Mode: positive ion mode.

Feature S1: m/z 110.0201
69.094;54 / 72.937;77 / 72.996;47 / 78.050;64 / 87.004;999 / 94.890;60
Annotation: Probably not a sample metabolite as such: magnesium adduct ion, MgC2H4N3O+. A better scan would help confirm this. Estimated probability 0.90. It comes off at 0.2 min.

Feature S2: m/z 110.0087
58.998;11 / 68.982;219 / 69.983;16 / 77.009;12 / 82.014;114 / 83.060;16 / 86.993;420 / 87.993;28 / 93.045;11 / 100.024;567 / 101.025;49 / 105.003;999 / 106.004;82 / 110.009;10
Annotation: Probably not a sample metabolite as such: magnesium adduct ion, MgC3H4NO2+. Estimated probability 0.96. It comes off at 0.2 min.

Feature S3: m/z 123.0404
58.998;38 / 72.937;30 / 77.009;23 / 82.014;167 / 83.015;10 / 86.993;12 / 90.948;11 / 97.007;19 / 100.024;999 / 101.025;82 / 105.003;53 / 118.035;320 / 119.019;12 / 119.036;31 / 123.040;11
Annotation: Probably not a sample metabolite as such: magnesium adduct ion, MgC4H7N2O+. Estimated probability 0.89. It comes off at 0.2 min.

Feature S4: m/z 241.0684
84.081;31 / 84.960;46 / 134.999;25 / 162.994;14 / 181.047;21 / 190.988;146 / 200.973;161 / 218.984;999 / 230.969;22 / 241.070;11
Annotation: The ion is C9H14NaO6+. A better scan would help confirm this. Much of the strong signal is not assigned to this ion. It comes off at 0.2 min.

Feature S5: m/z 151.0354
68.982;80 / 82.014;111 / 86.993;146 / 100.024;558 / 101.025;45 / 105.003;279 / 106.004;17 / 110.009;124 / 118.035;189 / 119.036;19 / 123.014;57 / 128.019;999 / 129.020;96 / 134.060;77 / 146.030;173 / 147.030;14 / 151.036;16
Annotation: Probably not a sample metabolite as such: magnesium adduct ion, MgC5H7N2O2+. Estimated probability 0.79. It comes off at 0.2 min.

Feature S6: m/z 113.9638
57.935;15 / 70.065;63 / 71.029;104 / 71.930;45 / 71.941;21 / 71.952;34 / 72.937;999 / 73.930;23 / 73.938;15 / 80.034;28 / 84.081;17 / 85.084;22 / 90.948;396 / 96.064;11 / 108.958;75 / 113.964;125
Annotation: Probably not a sample metabolite as such: iron adduct ion, FeC2H4NO+. Estimated probability 0.97. It comes off at 0.2 min.

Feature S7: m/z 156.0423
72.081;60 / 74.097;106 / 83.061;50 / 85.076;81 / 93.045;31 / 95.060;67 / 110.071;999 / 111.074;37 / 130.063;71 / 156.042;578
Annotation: Reads as inorganic or metal-containing ion. A better scan would help confirm this. Estimated probability 0.62. It comes off at 0.2 min.

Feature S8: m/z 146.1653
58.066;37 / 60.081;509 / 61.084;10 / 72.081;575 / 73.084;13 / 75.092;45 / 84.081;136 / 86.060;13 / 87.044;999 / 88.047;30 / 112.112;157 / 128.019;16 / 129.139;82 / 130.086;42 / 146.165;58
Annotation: The ion is C7H20N3+. It comes off at 0.2 min.

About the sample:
Organism: Rattus
Acquired on: Q Exactive
Preparation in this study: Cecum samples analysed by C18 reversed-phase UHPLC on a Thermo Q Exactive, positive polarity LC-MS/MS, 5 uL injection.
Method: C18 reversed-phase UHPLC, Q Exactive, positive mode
Material: cecum
Data set: SEED - Rat Cecum
Accession: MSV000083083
